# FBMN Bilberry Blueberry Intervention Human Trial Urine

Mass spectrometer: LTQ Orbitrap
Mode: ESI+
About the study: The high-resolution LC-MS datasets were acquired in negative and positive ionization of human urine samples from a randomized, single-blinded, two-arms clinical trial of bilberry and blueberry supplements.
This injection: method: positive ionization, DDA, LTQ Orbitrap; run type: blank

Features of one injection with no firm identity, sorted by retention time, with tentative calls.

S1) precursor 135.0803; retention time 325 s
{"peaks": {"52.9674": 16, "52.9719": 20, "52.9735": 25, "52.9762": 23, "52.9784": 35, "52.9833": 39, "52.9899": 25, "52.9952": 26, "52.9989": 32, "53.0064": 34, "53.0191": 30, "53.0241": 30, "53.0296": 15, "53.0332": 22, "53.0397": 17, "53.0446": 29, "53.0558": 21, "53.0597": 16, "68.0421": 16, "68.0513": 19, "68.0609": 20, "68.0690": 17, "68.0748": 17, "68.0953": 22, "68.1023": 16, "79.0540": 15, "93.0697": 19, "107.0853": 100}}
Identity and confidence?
Ion formula C9H11O+; adduct and structure open. Much of the strong signal is not assigned to this ion.

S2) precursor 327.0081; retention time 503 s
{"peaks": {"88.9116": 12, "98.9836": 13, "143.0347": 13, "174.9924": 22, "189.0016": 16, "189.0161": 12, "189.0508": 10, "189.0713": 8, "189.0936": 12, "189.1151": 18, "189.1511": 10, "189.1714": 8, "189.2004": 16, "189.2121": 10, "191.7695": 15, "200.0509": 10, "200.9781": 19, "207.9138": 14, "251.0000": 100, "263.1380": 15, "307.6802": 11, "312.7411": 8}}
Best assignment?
Ion formula C9H19Cl3O4P+; adduct and structure open.

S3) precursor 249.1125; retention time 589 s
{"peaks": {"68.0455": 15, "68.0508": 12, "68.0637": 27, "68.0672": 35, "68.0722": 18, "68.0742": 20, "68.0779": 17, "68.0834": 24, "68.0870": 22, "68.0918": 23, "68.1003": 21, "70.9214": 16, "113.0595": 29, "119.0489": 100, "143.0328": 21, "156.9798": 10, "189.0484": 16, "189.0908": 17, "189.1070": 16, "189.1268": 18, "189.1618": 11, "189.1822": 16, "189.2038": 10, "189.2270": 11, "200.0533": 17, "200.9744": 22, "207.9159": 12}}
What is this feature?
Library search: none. No formula scored well. Mass differences fit C2H4O2 to 189.0908.
